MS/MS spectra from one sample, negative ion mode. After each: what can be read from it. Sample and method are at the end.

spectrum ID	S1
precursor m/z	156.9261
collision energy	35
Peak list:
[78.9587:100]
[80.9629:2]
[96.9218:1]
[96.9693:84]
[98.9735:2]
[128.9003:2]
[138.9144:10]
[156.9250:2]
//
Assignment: Reads as inorganic or metal-containing ion. (p = 0.80). Elutes at 1.1 min.

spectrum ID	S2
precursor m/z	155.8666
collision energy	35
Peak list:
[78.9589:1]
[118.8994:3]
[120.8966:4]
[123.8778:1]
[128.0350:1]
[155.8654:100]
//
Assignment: Reads as inorganic or metal-containing ion. (p = 0.80). Elutes at 1.1 min.

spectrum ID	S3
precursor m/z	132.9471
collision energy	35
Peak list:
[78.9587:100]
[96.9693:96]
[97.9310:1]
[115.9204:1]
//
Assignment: Reads as inorganic or metal-containing ion. A better scan would help confirm this. (p = 0.77). Elutes at 1.1 min.

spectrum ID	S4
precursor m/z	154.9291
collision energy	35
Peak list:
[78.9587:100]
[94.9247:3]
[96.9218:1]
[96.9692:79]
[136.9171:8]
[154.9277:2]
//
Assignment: Reads as inorganic or metal-containing ion. (p = 0.80). Elutes at 1.1 min.

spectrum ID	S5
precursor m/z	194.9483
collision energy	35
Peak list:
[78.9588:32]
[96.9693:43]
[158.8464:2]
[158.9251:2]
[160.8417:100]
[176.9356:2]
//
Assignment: Reads as inorganic or metal-containing ion. (p = 0.80). Elutes at 1.1 min.

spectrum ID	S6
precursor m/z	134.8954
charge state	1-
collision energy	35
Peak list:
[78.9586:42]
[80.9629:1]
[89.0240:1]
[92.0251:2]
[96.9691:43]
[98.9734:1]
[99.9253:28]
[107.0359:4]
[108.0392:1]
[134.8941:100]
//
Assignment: Reads as inorganic or metal-containing ion. (p = 0.80). Elutes at 1.1 min.

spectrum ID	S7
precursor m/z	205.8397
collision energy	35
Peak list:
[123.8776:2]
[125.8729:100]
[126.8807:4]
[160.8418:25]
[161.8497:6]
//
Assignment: Reads as inorganic or metal-containing ion. (p = 0.80). Elutes at 1.1 min.

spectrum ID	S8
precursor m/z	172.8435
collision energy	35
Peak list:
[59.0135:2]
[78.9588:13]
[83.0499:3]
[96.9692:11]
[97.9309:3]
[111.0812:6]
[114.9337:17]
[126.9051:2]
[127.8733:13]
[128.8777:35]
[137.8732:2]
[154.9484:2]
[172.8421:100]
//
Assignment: Reads as inorganic or metal-containing ion. (p = 0.80). Elutes at 1.2 min.

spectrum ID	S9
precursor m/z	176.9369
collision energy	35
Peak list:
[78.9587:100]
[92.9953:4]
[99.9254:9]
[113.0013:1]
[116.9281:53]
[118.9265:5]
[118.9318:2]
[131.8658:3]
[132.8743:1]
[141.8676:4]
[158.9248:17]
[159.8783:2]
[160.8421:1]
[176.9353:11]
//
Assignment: Reads as inorganic or metal-containing ion. (p = 0.80). Elutes at 1.2 min.

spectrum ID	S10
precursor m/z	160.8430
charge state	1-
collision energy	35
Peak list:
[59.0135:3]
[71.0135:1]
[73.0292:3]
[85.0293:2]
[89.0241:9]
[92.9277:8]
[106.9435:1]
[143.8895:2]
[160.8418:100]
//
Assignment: No confident formula. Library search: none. Elutes at 1.2 min.

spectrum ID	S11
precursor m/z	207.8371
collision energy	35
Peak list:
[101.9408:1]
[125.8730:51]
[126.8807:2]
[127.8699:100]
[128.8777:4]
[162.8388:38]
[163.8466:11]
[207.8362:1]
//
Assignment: Reads as inorganic or metal-containing ion. (p = 0.80). Elutes at 1.2 min.

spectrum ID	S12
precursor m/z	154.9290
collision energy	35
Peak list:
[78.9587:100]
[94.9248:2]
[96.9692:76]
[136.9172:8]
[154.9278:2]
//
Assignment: Reads as inorganic or metal-containing ion. (p = 0.80). Elutes at 1.2 min.

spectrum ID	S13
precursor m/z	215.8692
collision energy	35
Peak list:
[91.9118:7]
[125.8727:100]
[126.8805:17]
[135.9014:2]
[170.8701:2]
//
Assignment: Reads as inorganic or metal-containing ion. (p = 0.80). Elutes at 1.2 min.

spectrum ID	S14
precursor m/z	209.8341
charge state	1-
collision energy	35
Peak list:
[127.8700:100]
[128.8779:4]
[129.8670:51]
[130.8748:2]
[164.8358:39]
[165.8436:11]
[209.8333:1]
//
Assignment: Reads as inorganic or metal-containing ion. (p = 0.80). Elutes at 1.2 min.

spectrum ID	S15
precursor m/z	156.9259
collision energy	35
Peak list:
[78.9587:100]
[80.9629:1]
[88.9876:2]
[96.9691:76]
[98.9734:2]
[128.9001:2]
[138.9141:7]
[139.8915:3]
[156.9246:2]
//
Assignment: Reads as inorganic or metal-containing ion. (p = 0.80). Elutes at 1.2 min.

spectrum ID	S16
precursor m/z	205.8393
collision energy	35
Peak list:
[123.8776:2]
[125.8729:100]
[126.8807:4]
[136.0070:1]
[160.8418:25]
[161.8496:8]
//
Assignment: Reads as inorganic or metal-containing ion. (p = 0.80). Elutes at 1.2 min.

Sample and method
Organism or sample type: Homo sapiens
Acquired on: Thermo Orbitrap Fusion Lumos Tribrid
Preparation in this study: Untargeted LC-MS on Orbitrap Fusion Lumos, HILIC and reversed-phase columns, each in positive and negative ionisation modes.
Method: reversed-phase negative mode
Clinical group: leukemia
Material: pre-infusion CD19 CAR-T cells
Run details: sample source: CAR-T cells; outcome: Short term responders
Title: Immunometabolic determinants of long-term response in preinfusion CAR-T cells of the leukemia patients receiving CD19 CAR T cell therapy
